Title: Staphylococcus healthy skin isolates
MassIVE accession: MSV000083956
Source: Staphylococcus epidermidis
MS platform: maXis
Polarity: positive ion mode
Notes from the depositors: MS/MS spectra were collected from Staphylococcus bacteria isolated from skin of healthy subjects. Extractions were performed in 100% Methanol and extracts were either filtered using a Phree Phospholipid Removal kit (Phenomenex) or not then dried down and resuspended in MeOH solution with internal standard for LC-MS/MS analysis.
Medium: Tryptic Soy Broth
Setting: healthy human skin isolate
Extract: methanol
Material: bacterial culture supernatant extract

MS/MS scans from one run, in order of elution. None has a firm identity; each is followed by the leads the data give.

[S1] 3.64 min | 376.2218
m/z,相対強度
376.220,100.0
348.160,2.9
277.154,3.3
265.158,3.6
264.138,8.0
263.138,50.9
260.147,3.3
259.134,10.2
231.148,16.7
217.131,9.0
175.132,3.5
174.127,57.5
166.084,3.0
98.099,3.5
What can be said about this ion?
Ion formula probably C20H30N3O4+. Class: Carboxylic acids and derivatives. A better scan would help confirm this. Confidence 0.86.
Peaks: 166.084: C4H12N3O4+; 174.127: C12H16N+; 231.148: C14H19N2O+; 259.134: C16H19O3+; 263.138: C14H19N2O3+; 264.138: C18H18NO+; 265.158: C19H21O+; 277.154: C15H21N2O3+; 376.220: precursor

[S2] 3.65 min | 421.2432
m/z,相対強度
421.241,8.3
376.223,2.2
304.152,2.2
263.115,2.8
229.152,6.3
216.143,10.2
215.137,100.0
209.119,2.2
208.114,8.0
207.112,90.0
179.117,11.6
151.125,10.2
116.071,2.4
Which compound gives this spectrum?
C21H33N4O5+; most likely C21H32N4O5 as [M+H]+. No structure assigned. Class: Carboxylic acids and derivatives. Confidence 0.81.
Peaks: 179.117: C10H15N2O+; 207.112: C11H15N2O2+; 215.137: C10H19N2O3+; 229.152: C11H21N2O3+; 421.241: precursor

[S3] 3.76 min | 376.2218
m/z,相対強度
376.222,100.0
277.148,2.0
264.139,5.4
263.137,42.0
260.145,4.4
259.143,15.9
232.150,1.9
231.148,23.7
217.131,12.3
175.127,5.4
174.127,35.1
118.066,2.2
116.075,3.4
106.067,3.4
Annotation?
Ion formula probably C20H30N3O4+. Class: Carboxylic acids and derivatives. Confidence 0.88.
Peaks: 106.067: C7H8N+; 118.066: C8H8N+; 174.127: C12H16N+; 231.148: C14H19N2O+; 259.143: C15H19N2O2+; 263.137: C14H19N2O3+; 376.222: precursor

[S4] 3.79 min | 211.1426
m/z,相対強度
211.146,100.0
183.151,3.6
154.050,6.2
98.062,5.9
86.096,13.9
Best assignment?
C11H19N2O2+; most likely C11H18N2O2 as [M+H]+. No structure assigned. Class: Carboxylic acids and derivatives. Confidence 0.78.
Peaks: 86.096: C5H12N+; 183.151: C10H19N2O+; 211.146: precursor
Ranked candidates for C11H18N2O2 [M+H]+: Cyclo(proline-leucine), CC(C)CC1NC(=O)C2CCCN2C1=O, p=0.36; CCCCC1NC(=O)C2CCCN2C1=O, p=0.05; other, p=0.59

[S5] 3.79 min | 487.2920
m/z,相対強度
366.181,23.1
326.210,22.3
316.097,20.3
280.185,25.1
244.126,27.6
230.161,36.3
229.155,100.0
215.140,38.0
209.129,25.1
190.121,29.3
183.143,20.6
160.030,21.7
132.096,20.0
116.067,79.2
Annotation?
C26H39N4O5+; most likely C26H38N4O5 as [M+H]+. No structure assigned. A better scan would help confirm this. Confidence 0.72.
Peaks: 209.129: C11H17N2O2+; 215.140: C10H19N2O3+; 229.155: C11H21N2O3+; 244.126: C10H18N3O4+; 280.185: C11H26N3O5+

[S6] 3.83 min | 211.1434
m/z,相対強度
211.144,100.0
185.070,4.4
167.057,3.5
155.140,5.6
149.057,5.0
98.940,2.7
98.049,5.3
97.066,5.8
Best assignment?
Ion formula C11H19N2O2+; adduct and structure open. A better scan would help confirm this.

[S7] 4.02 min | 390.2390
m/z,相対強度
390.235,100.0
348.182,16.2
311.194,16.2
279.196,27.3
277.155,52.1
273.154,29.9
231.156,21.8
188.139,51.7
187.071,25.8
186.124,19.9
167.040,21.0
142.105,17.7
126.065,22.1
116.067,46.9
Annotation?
Ion formula probably C21H32N3O4+. A better scan would help confirm this. Confidence 0.76.
Peaks: 126.065: C5H8N3O+; 186.124: C8H16N3O2+; 187.071: C7H11N2O4+; 188.139: C8H18N3O2+; 231.156: C12H23O4+; 277.155: C15H21N2O3+; 279.196: C17H27O3+; 311.194: C16H27N2O4+; 390.235: precursor

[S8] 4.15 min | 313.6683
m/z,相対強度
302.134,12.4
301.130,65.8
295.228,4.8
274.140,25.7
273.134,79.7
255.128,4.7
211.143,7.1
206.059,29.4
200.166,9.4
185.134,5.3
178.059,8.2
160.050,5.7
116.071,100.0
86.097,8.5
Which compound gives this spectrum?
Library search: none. Formula: undetermined. Small ions: 86.097 C5H12N+.

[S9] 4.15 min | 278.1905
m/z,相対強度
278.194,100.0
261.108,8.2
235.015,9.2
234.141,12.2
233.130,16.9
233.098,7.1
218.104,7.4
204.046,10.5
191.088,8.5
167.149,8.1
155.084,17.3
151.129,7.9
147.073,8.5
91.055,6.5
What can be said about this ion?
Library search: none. Ranked ion formulas (unconfirmed): C20H24N+, score 0.55. The first would be C20H23N as [M+H]+. Assuming C20H24N+: assigned ions: 233.130 C18H17+, 155.084 C12H11+, 91.055 C7H7+.

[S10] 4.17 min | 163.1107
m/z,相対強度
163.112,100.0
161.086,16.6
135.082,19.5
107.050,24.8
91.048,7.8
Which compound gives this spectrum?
C11H15O+; most likely C11H14O as [M+H]+. No structure assigned. Confidence 0.89.
Peaks: 107.050: C7H7O+; 135.082: C9H11O+; 163.112: precursor

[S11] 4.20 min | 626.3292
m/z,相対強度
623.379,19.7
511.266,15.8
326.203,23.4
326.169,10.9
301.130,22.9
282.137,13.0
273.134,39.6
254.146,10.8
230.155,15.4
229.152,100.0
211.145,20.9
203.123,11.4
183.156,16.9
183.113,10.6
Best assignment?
C31H44N7O7+; most likely C31H43N7O7 as [M+H]+. No structure assigned. Class: Carboxylic acids and derivatives. A better scan would help confirm this. Confidence 0.88.
Peaks: 183.113: C9H15N2O2+; 203.123: C6H15N6O2+; 211.145: C11H19N2O2+; 229.152: C11H21N2O3+; 254.146: C7H20N5O5+; 326.203: C11H28N5O6+

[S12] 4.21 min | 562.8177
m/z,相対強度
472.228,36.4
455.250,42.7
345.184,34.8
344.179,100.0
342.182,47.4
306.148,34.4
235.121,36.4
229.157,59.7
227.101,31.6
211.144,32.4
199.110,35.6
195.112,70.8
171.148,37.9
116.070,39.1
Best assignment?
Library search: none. Formula: undetermined. Small ions: 116.070 C5H10NO2+.

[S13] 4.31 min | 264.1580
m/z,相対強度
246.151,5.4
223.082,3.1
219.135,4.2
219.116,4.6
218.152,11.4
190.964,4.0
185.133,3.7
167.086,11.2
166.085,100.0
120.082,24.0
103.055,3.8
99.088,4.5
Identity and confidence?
[M+H]+ of C15H21NO3; best candidate, uncertain: Phe-C6:0, CCCCCC(=O)NC(Cc1ccccc1)C(=O)O. Class: Carboxylic acids and derivatives. Confidence 0.63.
Peaks: 120.082: C8H10N+; 166.085: C9H12NO2+; 218.152: C14H20NO+; 246.151: C15H20NO2+
Ranked candidates for C15H21NO3 [M+H]+: Phe-C6:0, CCCCCC(=O)NC(Cc1ccccc1)C(=O)O, p=0.63; 2-(4-methylpentanoylamino)-3-phenylpropanoic acid, CC(C)CCC(=O)NC(Cc1ccccc1)C(=O)O, p=0.07; other, p=0.30

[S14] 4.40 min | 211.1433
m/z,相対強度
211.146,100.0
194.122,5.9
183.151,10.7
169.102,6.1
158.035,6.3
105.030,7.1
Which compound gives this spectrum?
C11H19N2O2+; most likely C11H18N2O2 as [M+H]+. No structure assigned.

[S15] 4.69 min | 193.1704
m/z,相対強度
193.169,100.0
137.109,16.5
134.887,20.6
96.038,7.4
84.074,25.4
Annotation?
Ion formula probably C12H21N2+. A better scan would help confirm this.

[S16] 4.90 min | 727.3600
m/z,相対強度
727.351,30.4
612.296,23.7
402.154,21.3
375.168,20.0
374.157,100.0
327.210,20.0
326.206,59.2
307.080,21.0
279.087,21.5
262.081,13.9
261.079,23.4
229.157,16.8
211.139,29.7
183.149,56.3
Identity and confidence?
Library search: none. Formula: undetermined.

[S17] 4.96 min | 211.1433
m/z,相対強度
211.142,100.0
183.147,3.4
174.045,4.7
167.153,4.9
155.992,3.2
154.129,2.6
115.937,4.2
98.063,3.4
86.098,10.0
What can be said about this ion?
Ion formula probably C11H19N2O2+. Confidence 0.74.
Peaks: 86.098: C5H12N+; 167.153: C10H19N2+; 183.147: C10H19N2O+; 211.142: precursor
Ranked candidates for C11H18N2O2 [M+H]+: Cyclo(proline-leucine), CC(C)CC1NC(=O)C2CCCN2C1=O, p=0.07; CCCCC1NC(=O)C2CCCN2C1=O, p=0.06; other, p=0.87

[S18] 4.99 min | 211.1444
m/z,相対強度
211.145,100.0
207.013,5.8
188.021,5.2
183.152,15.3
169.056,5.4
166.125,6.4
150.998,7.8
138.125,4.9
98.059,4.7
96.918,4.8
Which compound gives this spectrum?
Ion formula probably C11H19N2O2+. A better scan would help confirm this.

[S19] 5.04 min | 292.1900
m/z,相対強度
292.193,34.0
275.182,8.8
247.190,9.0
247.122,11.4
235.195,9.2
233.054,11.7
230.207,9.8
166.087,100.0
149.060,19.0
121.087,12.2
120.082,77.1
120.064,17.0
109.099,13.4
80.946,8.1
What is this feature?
[M+H]+ of C17H25NO3; best candidate, uncertain: Phe-C8:0, CCCCCCCC(=O)NC(Cc1ccccc1)C(=O)O. Class: Carboxylic acids and derivatives. Confidence 0.57.
Peaks: 109.099: C8H13+; 120.064: C4H10NO3+; 120.082: C8H10N+; 149.060: C9H9O2+; 166.087: C9H12NO2+; 292.193: precursor
Ranked candidates for C17H25NO3 [M+H]+: Phe-C8:0, CCCCCCCC(=O)NC(Cc1ccccc1)C(=O)O, p=0.57; other, p=0.43

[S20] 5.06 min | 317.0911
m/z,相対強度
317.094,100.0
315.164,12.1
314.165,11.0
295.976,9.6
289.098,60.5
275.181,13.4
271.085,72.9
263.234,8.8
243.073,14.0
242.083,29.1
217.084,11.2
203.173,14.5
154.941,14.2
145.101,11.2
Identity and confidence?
Ion formula C19H13N2O3+; adduct and structure open. A better scan would help confirm this.

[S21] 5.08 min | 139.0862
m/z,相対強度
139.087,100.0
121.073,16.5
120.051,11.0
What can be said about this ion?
Ion formula C7H11N2O+; adduct and structure open. A better scan would help confirm this.

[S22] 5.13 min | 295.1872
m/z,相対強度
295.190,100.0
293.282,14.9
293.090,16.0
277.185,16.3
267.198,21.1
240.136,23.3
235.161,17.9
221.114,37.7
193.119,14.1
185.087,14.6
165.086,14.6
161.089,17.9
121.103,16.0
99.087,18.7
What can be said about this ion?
Ion formula probably C17H27O4+. A better scan would help confirm this. Much of the strong signal is not assigned to this ion.

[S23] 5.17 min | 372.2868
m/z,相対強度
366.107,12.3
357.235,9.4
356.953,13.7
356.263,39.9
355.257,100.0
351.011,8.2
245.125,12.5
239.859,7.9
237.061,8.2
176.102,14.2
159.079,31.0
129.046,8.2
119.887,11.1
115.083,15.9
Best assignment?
C19H38N3O4+; most likely C19H37N3O4 as [M+H]+. No structure assigned. A better scan would help confirm this. Confidence 0.76.
Peaks: 129.046: C8H5N2+; 176.102: C6H14N3O3+; 355.257: C19H35N2O4+

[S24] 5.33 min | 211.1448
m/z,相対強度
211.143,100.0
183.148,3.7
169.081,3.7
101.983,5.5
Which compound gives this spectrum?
Ion formula probably C11H19N2O2+. A better scan would help confirm this.

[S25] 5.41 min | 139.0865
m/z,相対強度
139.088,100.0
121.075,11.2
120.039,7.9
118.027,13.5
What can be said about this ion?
Ion formula C7H11N2O+; adduct and structure open. A better scan would help confirm this.

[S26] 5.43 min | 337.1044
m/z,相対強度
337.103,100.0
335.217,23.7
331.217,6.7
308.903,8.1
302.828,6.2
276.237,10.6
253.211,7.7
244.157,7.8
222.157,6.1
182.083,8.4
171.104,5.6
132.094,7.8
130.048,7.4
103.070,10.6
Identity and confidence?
Ion formula probably C18H18NaO5+. This ion alone may not settle the call.

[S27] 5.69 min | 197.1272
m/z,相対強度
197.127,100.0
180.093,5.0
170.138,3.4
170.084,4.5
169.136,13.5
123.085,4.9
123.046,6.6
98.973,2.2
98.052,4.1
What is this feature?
Ion formula probably C10H17N2O2+. A better scan would help confirm this.

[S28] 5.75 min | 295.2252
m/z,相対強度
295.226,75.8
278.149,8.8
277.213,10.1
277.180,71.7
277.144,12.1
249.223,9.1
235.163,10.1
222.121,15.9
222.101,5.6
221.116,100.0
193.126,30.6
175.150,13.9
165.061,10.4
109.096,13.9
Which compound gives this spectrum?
Ion formula probably C18H31O3+. This ion alone may not settle the call. Much of the strong signal is not assigned to this ion.

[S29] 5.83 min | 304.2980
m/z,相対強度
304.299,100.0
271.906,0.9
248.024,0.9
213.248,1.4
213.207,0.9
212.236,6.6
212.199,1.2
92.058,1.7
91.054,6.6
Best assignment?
Ion formula probably C21H38N+. A better scan would help confirm this. Confidence 0.86.
Peaks: 91.054: C7H7+; 212.236: C14H30N+; 304.299: precursor
